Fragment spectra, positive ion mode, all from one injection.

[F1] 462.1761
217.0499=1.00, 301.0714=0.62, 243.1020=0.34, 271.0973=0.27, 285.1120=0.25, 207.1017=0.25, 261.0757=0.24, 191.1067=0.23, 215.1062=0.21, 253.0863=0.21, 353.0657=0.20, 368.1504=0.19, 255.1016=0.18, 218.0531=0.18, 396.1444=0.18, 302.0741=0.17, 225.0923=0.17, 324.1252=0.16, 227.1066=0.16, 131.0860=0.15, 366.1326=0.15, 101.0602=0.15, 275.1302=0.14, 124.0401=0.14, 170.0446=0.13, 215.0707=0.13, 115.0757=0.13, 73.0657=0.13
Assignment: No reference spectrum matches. No confident formula. Small ions: 131.0860 C10H11+, 124.0401 C6H6NO2+, 115.0757 C6H11O2+, 101.0602 C5H9O2+, 73.0657 C4H9O+. It comes off at 5.0 min.

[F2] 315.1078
171.0654=1.00 <C8H11O4+>, 111.0446=0.95 <C6H7O2+>, 145.0499=0.18 <C6H9O4+>, 117.0551=0.17 <C5H9O3+>, 267.1705=0.16, 313.1619=0.10, 172.0688=0.10, 170.1178=0.07, 129.0552=0.07 <C6H9O3+>, 112.0479=0.06, 67.0553=0.04 <C5H7+>, 268.1737=0.04, 101.0604=0.04, 225.1600=0.04, 208.1336=0.04, 156.1750=0.04, 139.0394=0.03, 72.0818=0.03, 140.0708=0.03, 57.0346=0.03, 207.1497=0.02, 273.0405=0.02, 200.1076=0.02
Assignment: Tentative composition C14H19O8+. It comes off at 5.1 min.

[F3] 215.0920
101.0605=1.00 <C5H9O2+>, 115.0758=0.57 <C6H11O2+>, 145.0498=0.38 <C6H9O4+ (loss of C4H6O)>, 117.0551=0.33 <C5H9O3+ (loss of C5H6O2)>, 73.0658=0.30 <C4H9O+>, 173.0812=0.23 <C8H13O4+ (loss of C2H2O)>, 57.0346=0.14 <C3H5O+>, 71.0502=0.12 <C4H7O+>, 129.0552=0.11 <C6H9O3+ (loss of C4H6O2)>, 87.0449=0.11 <C4H7O2+>, 215.0915=0.09 <C10H15O5+ (precursor)>, 115.0395=0.09 <C5H7O3+>, 111.0446=0.09 <C6H7O2+>, 99.0448=0.08 <C5H7O2+>, 101.0240=0.07 <C4H5O3+>, 155.0701=0.05 <C8H11O3+ (loss of C2H4O2)>, 102.0638=0.05, 143.0706=0.05 <C7H11O3+ (loss of C3H4O2)>, 69.0709=0.05 <C5H9+>, 61.0295=0.04 <C2H5O2+>, 155.1066=0.04, 83.0501=0.04, 116.0791=0.04, 85.0291=0.04, 128.9511=0.03, 213.1615=0.03, 146.0531=0.03, 55.0553=0.03
Assignment: Tentative composition C10H15O5+. It comes off at 5.1 min.

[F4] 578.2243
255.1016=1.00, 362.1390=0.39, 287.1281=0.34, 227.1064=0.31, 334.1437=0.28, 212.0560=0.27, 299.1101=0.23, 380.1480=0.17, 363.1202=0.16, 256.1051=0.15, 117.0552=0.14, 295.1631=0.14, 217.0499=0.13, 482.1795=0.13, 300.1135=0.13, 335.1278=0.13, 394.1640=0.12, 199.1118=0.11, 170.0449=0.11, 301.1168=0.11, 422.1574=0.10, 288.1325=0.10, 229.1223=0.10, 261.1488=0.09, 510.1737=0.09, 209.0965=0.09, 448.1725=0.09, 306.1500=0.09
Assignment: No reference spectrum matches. No confident formula. Small ions: 117.0552 C5H9O3+. It comes off at 5.1 min.

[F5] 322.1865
269.1385=1.00 <C14H21O5+ (loss of 2 H2O + NH3)>, 143.0707=0.55 <C7H11O3+>, 101.0605=0.41 <C5H9O2+>, 197.0812=0.40, 155.0704=0.34 <C8H11O3+>, 73.0658=0.28 <C4H9O+>, 287.1491=0.22 <C14H23O6+ (loss of H2O + NH3)>, 115.0759=0.22 <C6H11O2+>, 215.0915=0.17, 121.0653=0.17 <C8H9O+>, 115.0395=0.16 <C5H7O3+>, 117.0551=0.15 <C5H9O3+>, 270.1412=0.14, 162.0913=0.12 <C10H12NO+>, 294.0761=0.11, 145.0499=0.10 <C6H9O4+>, 87.0449=0.10 <C4H7O2+>, 143.0346=0.10 <C6H7O4+>, 208.0723=0.09, 79.0223=0.08, 165.0551=0.08 <C9H9O3+>, 175.0374=0.07, 249.0739=0.07, 165.0905=0.07, 127.0760=0.07 <C7H11O2+>, 303.0846=0.07, 187.0965=0.07 <C9H15O4+>, 86.0971=0.07
Assignment: Ion C14H28NO7+, likely [M+NH4]+ of C14H24O7; structure open. This scan alone may not settle the call. It comes off at 5.0 min.

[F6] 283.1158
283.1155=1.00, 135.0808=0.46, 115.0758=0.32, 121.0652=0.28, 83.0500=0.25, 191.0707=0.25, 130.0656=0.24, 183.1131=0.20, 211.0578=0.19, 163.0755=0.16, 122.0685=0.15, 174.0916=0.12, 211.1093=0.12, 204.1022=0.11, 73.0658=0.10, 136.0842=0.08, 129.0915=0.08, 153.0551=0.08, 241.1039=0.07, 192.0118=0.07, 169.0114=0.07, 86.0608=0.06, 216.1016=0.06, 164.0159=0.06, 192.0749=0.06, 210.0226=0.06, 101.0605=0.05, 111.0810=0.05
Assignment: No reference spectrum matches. No confident formula. Small ions: 130.0656 C9H8N+, 129.0915 C7H13O2+, 121.0652 C8H9O+, 115.0758 C6H11O2+, 111.0810 C7H11O+, 101.0605 C5H9O2+, 86.0608 C4H8NO+, 83.0500 C5H7O+. It comes off at 5.0 min.

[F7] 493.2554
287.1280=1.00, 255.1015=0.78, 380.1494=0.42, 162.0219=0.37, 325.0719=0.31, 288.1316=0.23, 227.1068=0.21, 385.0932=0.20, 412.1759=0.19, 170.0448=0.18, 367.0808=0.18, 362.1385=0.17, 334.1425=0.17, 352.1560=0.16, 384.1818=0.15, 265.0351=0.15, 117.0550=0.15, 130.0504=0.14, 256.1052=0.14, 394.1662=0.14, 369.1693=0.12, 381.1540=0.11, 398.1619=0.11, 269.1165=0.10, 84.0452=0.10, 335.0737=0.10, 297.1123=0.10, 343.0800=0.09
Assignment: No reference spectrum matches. No confident formula. Small ions: 130.0504 C5H8NO3+, 117.0550 C5H9O3+, 84.0452 C4H6NO+. It comes off at 5.1 min.

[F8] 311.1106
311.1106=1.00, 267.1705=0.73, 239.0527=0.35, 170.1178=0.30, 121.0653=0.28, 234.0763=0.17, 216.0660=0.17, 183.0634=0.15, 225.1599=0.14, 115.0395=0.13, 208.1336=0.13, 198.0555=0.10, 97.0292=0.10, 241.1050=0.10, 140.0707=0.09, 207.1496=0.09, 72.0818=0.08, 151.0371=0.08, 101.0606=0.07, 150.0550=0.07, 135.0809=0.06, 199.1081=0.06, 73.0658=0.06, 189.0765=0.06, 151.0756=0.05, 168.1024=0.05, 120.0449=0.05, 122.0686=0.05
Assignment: Tentative composition C13H20NaO7+. This spectrum alone may not be enough to confirm it. It comes off at 5.1 min.

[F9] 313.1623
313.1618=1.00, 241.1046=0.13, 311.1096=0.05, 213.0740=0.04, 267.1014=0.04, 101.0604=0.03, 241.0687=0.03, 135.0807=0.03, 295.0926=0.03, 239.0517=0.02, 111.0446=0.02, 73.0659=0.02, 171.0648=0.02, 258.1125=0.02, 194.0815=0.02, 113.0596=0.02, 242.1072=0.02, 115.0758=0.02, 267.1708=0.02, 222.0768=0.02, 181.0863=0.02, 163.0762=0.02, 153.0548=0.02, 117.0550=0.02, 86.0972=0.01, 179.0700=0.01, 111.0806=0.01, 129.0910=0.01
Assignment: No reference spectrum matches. No confident formula. Small ions: 135.0807 C9H11O+, 117.0550 C5H9O3+, 115.0758 C6H11O2+, 111.0806 C7H11O+, 111.0446 C6H7O2+, 101.0604 C5H9O2+, 86.0972 C5H12N+. It comes off at 5.0 min.

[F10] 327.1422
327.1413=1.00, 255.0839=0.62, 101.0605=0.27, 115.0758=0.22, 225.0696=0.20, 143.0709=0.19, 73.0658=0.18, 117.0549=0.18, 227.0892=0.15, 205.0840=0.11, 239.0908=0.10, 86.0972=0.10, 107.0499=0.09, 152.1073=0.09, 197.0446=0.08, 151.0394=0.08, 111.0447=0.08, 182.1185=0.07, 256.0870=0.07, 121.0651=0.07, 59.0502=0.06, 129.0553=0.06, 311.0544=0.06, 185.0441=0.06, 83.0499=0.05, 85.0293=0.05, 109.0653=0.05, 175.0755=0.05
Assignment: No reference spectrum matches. No confident formula. Small ions: 152.1073 C9H14NO+, 143.0709 C7H11O3+, 129.0553 C6H9O3+, 121.0651 C8H9O+, 117.0549 C5H9O3+, 115.0758 C6H11O2+, 111.0447 C6H7O2+, 109.0653 C7H9O+, 107.0499 C7H7O+, 101.0605 C5H9O2+, 86.0972 C5H12N+, 85.0293 C4H5O2+, 83.0499 C5H7O+, 73.0658 C4H9O+. It comes off at 5.0 min.

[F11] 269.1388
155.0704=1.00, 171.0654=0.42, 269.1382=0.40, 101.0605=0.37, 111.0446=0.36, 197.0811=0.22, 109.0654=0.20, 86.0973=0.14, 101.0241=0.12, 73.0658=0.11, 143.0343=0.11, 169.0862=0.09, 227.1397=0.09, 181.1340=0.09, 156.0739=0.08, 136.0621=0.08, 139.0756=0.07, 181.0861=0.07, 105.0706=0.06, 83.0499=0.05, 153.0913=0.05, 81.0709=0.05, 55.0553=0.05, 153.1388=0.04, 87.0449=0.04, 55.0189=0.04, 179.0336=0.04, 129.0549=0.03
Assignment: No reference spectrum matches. No confident formula. Small ions: 111.0446 C6H7O2+, 109.0654 C7H9O+, 105.0706 C8H9+, 101.0605 C5H9O2+, 101.0241 C4H5O3+, 86.0973 C5H12N+, 83.0499 C5H7O+. It comes off at 5.0 min.

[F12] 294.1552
105.0706=1.00 <C8H9+>, 117.0551=0.90 <C5H9O3+>, 143.0707=0.60 <C7H11O3+>, 255.1203=0.55, 277.1073=0.24, 135.0657=0.24 <C5H11O4+>, 155.0680=0.18, 115.0758=0.18 <C6H11O2+>, 101.0604=0.15 <C5H9O2+>, 261.1333=0.15, 159.0655=0.13 <C7H11O4+>, 73.0658=0.11 <C4H9O+>, 57.0346=0.11 <C3H5O+>, 135.0811=0.10 <C9H11O+>, 121.0289=0.08 <C7H5O2+>, 191.0555=0.08 <C7H11O6+>, 106.0738=0.08, 203.0710=0.07, 71.0866=0.07 <C5H11+>, 259.1179=0.06 <C12H19O6+ (loss of H2O + NH3)>, 172.0972=0.06 <C8H14NO3+>, 144.0742=0.05, 175.0603=0.05 <C7H11O5+>, 118.0584=0.05, 101.0240=0.05 <C4H5O3+>, 105.0013=0.05, 120.0814=0.04, 231.1230=0.04 <C11H19O5+ (loss of CH5NO2)>
Assignment: Tentative composition C12H24NO7+. Another ion of the same compound would help confirm this. It comes off at 5.0 min.

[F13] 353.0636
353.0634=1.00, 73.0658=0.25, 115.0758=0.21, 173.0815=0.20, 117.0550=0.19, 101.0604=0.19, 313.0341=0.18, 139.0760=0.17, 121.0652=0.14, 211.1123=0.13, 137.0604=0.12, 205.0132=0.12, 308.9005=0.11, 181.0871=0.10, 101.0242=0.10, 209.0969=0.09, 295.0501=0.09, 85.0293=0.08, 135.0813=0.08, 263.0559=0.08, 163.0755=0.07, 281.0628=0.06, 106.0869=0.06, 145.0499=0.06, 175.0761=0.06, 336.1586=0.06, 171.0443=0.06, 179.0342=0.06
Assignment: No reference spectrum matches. No confident formula. Small ions: 135.0813 C9H11O+, 121.0652 C8H9O+, 117.0550 C5H9O3+, 115.0758 C6H11O2+, 106.0869 C4H12NO2+, 101.0604 C5H9O2+, 101.0242 C4H5O3+, 85.0293 C4H5O2+. It comes off at 5.1 min.

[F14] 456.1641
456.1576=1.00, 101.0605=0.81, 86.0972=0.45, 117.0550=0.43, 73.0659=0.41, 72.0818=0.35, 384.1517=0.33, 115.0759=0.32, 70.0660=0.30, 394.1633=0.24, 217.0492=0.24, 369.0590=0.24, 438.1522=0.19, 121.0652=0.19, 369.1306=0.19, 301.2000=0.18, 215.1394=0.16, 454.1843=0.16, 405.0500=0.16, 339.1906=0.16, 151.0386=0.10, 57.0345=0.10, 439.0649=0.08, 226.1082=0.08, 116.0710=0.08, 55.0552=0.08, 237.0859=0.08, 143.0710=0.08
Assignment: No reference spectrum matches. No confident formula. Small ions: 143.0710 C7H11O3+, 121.0652 C8H9O+, 117.0550 C5H9O3+, 116.0710 C5H10NO2+, 115.0759 C6H11O2+, 101.0605 C5H9O2+, 86.0972 C5H12N+, 70.0660 C4H8N+. It comes off at 5.1 min.

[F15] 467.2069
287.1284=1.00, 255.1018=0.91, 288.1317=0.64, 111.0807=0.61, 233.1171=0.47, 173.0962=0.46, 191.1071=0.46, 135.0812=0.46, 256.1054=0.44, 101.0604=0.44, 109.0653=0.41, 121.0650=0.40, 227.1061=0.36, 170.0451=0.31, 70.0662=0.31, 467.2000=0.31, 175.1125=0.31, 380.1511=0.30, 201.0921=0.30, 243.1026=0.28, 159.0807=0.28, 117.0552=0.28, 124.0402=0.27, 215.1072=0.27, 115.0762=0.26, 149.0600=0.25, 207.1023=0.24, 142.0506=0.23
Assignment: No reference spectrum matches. No confident formula. Small ions: 142.0506 C6H8NO3+, 135.0812 C9H11O+, 124.0402 C6H6NO2+, 121.0650 C8H9O+, 117.0552 C5H9O3+, 115.0762 C6H11O2+, 111.0807 C7H11O+, 109.0653 C7H9O+, 101.0604 C5H9O2+. It comes off at 5.0 min.

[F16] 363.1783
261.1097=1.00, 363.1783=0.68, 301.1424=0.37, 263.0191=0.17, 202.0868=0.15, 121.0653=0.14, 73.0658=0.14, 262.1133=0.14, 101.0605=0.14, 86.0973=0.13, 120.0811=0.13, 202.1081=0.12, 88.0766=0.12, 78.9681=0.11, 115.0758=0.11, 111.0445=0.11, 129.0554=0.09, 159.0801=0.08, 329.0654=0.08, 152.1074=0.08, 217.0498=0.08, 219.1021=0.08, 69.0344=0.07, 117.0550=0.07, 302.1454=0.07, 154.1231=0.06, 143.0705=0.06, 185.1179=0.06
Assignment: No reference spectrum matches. No confident formula. Small ions: 154.1231 C9H16NO+, 152.1074 C9H14NO+, 129.0554 C6H9O3+, 121.0653 C8H9O+, 120.0811 C8H10N+, 117.0550 C5H9O3+, 115.0758 C6H11O2+, 111.0445 C6H7O2+, 101.0605 C5H9O2+, 88.0766 C4H10NO+, 86.0973 C5H12N+, 69.0344 C4H5O+. It comes off at 5.1 min.

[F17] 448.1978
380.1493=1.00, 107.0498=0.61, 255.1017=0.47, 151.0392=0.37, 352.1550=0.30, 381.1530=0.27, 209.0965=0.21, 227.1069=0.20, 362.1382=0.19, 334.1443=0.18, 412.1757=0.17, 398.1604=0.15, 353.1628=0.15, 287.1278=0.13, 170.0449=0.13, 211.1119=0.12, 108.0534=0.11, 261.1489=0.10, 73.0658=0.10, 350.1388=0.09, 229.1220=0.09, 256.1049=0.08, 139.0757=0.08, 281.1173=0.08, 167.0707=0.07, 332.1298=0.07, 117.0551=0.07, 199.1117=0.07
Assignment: Reads as calcium adduct ion (CaC17H34N3O8+). It comes off at 5.1 min.

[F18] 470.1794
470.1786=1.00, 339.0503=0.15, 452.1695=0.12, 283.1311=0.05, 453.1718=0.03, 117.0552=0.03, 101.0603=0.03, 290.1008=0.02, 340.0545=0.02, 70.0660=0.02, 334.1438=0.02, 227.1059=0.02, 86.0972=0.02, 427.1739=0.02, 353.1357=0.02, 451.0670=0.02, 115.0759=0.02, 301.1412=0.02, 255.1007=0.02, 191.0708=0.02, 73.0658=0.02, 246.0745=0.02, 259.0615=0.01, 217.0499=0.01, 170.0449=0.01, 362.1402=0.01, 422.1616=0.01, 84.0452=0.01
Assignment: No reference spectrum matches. Candidate ion formulas, none certain: C18H33NO11P+ (score 0.47, explains 83%); C23H29NNaO8+ (score 0.18, explains 83%). Losses from the precursor: H2O to 452.1695. Small ions: 117.0552 C5H9O3+, 115.0759 C6H11O2+, 101.0603 C5H9O2+, 86.0972 C5H12N+, 84.0452 C4H6NO+, 70.0660 C4H8N+. It comes off at 5.0 min.

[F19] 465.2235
287.1281=1.00 <C17H19O4+>, 255.1016=0.86 <C16H15O3+>, 380.1496=0.27 <C22H22NO5+ (loss of CH11NO3)>, 227.1067=0.24 <C15H15O2+>, 109.0654=0.24 <C7H9O+>, 191.1071=0.22 <C12H15O2+>, 170.0453=0.21 <C7H8NO4+>, 111.0810=0.19 <C7H11O+>, 288.1320=0.19, 135.0808=0.17 <C9H11O+>, 256.1055=0.13, 412.1755=0.12 <C23H26NO6+ (loss of 2 H2O + NH3)>, 368.1488=0.12 <C18H24O8+•>, 350.1385=0.12 <C21H20NO4+>, 207.1015=0.11 <C12H15O3+>, 352.1542=0.11 <C21H22NO4+>, 334.1443=0.11 <C21H20NO3+>, 131.0859=0.11 <C10H11+>, 121.0652=0.11 <C8H9O+>, 124.0396=0.11 <C6H6NO2+>, 209.1177=0.10 <C12H17O3+>, 149.0598=0.10 <C9H9O2+>, 297.1108=0.10, 243.1030=0.10 <C15H15O3+>, 201.0927=0.10 <C13H13O2+>, 233.1169=0.10, 173.0959=0.10 <C12H13O+>, 396.1405=0.09
Assignment: Tentative composition C23H33N2O8+. It comes off at 5.0 min.

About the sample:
Sample origin: Fusarium fujikuroi
Mass spectrometer: Q Exactive
Study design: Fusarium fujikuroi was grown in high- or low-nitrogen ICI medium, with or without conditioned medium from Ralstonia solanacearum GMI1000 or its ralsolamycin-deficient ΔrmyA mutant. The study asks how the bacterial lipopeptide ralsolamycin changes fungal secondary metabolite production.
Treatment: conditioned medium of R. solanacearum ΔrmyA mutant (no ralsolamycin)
Medium: low-nitrogen ICI medium (6 mM NH4NO3)
Material: culture extract
Project: Fusarium
